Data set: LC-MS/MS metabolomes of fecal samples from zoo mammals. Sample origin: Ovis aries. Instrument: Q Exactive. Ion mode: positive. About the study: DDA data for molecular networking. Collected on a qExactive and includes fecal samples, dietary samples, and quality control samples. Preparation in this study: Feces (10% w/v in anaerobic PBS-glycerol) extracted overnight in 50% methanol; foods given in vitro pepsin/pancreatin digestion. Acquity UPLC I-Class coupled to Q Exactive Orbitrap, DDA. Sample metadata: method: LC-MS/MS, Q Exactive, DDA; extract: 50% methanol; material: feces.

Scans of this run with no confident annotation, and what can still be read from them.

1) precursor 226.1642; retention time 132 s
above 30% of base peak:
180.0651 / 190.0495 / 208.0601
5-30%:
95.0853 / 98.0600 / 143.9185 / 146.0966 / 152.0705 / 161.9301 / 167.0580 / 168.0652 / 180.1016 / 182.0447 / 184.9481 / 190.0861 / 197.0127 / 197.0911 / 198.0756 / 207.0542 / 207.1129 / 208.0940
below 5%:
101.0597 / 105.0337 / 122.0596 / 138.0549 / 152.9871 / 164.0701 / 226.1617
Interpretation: By mass alone: 95.0853 C7H11+.

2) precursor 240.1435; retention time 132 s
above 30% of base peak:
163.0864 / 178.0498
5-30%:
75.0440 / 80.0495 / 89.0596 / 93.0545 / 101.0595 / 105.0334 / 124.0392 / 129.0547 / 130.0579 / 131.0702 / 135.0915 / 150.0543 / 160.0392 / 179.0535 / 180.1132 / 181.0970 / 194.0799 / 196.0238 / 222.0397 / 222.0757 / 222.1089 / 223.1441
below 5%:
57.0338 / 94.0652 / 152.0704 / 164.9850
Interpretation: Best ion formula, uncertain: C9H22NO6+. A better scan would help confirm this. Much of the strong signal is not assigned to this ion.

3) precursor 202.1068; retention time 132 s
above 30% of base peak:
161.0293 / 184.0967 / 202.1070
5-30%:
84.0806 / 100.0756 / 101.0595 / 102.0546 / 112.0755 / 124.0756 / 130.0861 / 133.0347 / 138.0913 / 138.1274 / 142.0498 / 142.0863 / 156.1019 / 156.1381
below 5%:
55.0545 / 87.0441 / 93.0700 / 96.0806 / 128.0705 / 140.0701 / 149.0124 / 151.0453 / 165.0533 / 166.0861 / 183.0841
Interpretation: Best ion formula, uncertain: C9H16NO4+.

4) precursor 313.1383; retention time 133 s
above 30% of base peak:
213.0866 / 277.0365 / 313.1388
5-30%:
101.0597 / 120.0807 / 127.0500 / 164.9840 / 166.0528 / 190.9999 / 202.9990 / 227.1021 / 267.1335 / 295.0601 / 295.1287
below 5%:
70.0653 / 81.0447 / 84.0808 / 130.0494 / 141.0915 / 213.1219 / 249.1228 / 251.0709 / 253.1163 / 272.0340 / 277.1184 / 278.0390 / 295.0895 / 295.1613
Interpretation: Best ion formula, uncertain: C14H21N2O6+.

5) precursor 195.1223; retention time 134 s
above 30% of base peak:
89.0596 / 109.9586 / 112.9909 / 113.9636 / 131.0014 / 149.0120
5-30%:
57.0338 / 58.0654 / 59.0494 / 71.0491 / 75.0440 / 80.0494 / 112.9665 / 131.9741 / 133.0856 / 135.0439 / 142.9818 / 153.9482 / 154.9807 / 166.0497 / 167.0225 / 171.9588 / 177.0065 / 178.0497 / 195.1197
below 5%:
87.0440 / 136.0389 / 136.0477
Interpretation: Best ion formula, uncertain: C8H19O5+. Much of the strong signal is not assigned to this ion.

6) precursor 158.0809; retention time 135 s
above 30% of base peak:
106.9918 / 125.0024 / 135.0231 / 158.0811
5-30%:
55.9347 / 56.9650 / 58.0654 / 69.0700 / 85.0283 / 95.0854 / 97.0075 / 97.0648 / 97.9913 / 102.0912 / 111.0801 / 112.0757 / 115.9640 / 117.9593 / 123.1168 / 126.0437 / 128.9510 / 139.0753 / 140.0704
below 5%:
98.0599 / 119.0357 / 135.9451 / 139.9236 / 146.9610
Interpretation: Composition C7H12NO3+; not identified further. A better scan would help confirm this.

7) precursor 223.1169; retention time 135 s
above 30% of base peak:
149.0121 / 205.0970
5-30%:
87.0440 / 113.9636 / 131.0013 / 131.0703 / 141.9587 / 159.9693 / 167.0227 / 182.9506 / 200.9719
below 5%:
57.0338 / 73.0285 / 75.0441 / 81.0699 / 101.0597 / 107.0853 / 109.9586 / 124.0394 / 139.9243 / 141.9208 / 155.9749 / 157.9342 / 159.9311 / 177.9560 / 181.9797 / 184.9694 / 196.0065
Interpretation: Best ion formula, uncertain: C9H19O6+. This spectrum alone may not be enough to confirm it. Much of the strong signal is not assigned to this ion.

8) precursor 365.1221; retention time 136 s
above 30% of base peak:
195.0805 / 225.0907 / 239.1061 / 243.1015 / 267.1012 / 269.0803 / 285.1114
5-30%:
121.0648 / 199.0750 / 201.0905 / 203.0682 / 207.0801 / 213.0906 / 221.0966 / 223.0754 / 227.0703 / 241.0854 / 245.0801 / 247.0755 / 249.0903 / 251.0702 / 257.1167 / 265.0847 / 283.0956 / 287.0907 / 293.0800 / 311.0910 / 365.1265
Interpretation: Best ion formula, uncertain: C18H21O8+.
Assigned peaks: m/z 365.1265 C18H21O8+ precursor | m/z 311.0910 C18H15O5+ (3 H2O lost) | m/z 293.0800 C18H13O4+ (H8O4 lost) | m/z 287.0907 C16H15O5+ (C2H6O3 lost) | m/z 285.1114 C17H17O4+ (CH4O4 lost) | m/z 283.0956 C17H15O4+ (CH6O4 lost) | m/z 269.0803 C16H13O4+ (C2H8O4 lost) | m/z 267.1012 C17H15O3+ (CH6O5 lost) | m/z 265.0847 C17H13O3+ (CH8O5 lost) | m/z 257.1167 C16H17O3+ (C2H4O5 lost) | m/z 251.0702 C16H11O3+ (C2H10O5 lost) | m/z 249.0903 C17H13O2+ (CH8O6 lost) | m/z 247.0755 C17H11O2+ (CH10O6 lost) | m/z 245.0801 C14H13O4+ (C4H8O4 lost) | m/z 243.1015 C15H15O3+ (C3H6O5 lost) | m/z 241.0854 C15H13O3+ (C3H8O5 lost) | m/z 239.1061 C16H15O2+ (C2H6O6 lost) | m/z 227.0703 C14H11O3+ (C4H10O5 lost) | m/z 225.0907 C15H13O2+ (C3H8O6 lost) | m/z 223.0754 C15H11O2+ (C3H10O6 lost) | m/z 221.0966 C16H13O+ (C2H8O7 lost) | m/z 213.0906 C14H13O2+ (C4H8O6 lost) | m/z 207.0801 C15H11O+ (C3H10O7 lost) | m/z 201.0905 C13H13O2+ (C5H8O6 lost) | m/z 199.0750 C13H11O2+ (C5H10O6 lost) | m/z 195.0805 C14H11O+ (C4H10O7 lost) | m/z 121.0648 C8H9O+

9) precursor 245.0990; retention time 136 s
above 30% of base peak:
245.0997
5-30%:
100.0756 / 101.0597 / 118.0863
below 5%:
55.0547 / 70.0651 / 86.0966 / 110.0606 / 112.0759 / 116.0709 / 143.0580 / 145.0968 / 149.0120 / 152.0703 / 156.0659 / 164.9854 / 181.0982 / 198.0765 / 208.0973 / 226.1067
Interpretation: By mass alone: 101.0597 C5H9O2+, 100.0756 C5H10NO+.

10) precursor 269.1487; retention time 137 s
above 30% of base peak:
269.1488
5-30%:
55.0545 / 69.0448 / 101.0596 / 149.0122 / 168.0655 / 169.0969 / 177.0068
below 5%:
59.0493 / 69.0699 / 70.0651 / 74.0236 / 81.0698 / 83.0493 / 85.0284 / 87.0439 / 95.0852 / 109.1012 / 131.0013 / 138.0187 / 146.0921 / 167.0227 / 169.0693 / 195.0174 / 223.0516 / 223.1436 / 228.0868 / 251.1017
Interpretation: By mass alone: 169.0969 C8H13N2O2+, 168.0655 C8H10NO3+, 146.0921 C5H12N3O2+, 101.0596 C5H9O2+, 85.0284 C4H5O2+, 83.0493 C5H7O+, 69.0448 C3H5N2+, 55.0545 C4H7+.

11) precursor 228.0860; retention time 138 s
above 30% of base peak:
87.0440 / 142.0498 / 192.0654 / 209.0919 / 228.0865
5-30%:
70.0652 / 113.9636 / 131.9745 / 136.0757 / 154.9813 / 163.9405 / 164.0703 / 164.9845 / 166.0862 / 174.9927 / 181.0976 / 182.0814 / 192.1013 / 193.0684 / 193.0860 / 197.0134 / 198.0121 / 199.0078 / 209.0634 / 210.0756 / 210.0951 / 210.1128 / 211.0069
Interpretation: Composition C10H14NO5+; not identified further. A better scan would help confirm this.
Assigned peaks: m/z 228.0865 C10H14NO5+ precursor | m/z 210.0756 C10H12NO4+ (H2O lost) | m/z 192.0654 C10H10NO3+ (2 H2O lost) | m/z 182.0814 C9H12NO3+ (CH2O2 lost) | m/z 166.0862 C9H12NO2+ (CH2O3 lost) | m/z 164.0703 C9H10NO2+ (CH2O2 + H2O lost) | m/z 142.0498 C6H8NO3+ (C4H6O2 lost) | m/z 136.0757 C8H10NO+ (C2H4O4 lost) | m/z 87.0440 C4H7O2+ (C6H7NO3 lost) | m/z 70.0652 C4H8N+ (C6H6O5 lost)

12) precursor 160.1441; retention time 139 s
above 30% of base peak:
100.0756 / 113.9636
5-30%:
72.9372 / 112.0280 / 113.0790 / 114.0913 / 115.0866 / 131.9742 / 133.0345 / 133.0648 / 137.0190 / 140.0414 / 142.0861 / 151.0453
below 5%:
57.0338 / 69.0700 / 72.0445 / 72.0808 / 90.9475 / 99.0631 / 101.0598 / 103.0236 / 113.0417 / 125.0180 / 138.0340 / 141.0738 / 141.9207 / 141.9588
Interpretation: By mass alone: 115.0866 C5H11N2O+, 114.0913 C6H12NO+, 100.0756 C5H10NO+.

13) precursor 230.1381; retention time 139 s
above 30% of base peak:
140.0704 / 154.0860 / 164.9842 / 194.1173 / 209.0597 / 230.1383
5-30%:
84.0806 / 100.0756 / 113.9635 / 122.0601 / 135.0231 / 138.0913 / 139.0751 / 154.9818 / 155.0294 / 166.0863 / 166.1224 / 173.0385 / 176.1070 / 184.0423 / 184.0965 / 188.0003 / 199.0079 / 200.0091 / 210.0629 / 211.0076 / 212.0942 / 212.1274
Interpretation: Best ion formula, uncertain: C11H20NO4+. This spectrum alone may not be enough to confirm it.
Assigned peaks: m/z 230.1383 C11H20NO4+ precursor | m/z 212.1274 C11H18NO3+ (H2O lost) | m/z 194.1173 C11H16NO2+ (2 H2O lost) | m/z 184.0965 C9H14NO3+ (C2H6O lost) | m/z 176.1070 C11H14NO+ (3 H2O lost) | m/z 166.1224 C10H16NO+ (CH2O2 + H2O lost) | m/z 166.0863 C9H12NO2+ (C2H8O2 lost) | m/z 154.0860 C8H12NO2+ (C3H8O2 lost) | m/z 140.0704 C7H10NO2+ (C4H10O2 lost) | m/z 139.0751 C8H11O2+ (C3H9NO2 lost) | m/z 138.0913 C8H12NO+ (C3H8O3 lost) | m/z 122.0601 C7H8NO+ (C4H12O3 lost) | m/z 100.0756 C5H10NO+ (C6H10O3 lost) | m/z 84.0806 C5H10N+ (C6H10O4 lost)

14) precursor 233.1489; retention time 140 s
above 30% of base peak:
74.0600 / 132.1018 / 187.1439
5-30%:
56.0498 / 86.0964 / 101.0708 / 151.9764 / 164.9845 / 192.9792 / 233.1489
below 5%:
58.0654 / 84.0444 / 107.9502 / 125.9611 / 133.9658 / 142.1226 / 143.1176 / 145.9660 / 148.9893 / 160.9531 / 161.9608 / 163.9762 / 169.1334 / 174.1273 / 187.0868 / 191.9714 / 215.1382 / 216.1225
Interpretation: Ion C10H21N2O4+, likely [M+H]+ of C10H20N2O4; structure open. Likely class: Carboxylic acids and derivatives.
Assigned peaks: m/z 233.1489 C10H21N2O4+ precursor | m/z 215.1382 C10H19N2O3+ (H2O lost) | m/z 187.1439 C9H19N2O2+ (CH2O2 lost) | m/z 132.1018 C6H14NO2+ (C4H7NO2 lost) | m/z 101.0708 C4H9N2O+ (C6H12O3 lost) | m/z 86.0964 C5H12N+ (C5H9NO4 lost) | m/z 74.0600 C3H8NO+ (C7H13NO3 lost) | m/z 56.0498 C3H6N+ (C7H15NO4 lost)
Chance of each structure for C10H20N2O4 [M+H]+: Threonylleucine, CC(C)CC(NC(=O)C(N)C(C)O)C(=O)O (0.30) | Thr-Ile, CCC(C)C(NC(=O)C(N)C(C)O)C(=O)O (0.10) | something else (0.60)

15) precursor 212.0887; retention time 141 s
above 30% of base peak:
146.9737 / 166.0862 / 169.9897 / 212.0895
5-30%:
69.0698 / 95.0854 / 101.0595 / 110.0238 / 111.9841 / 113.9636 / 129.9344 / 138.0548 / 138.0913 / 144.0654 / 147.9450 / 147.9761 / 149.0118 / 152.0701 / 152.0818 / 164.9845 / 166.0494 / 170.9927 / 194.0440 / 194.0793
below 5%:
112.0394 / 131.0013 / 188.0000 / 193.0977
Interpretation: Composition C8H15NNaO4+; not identified further. This ion alone may not settle the call. Much of the strong signal is not assigned to this ion.
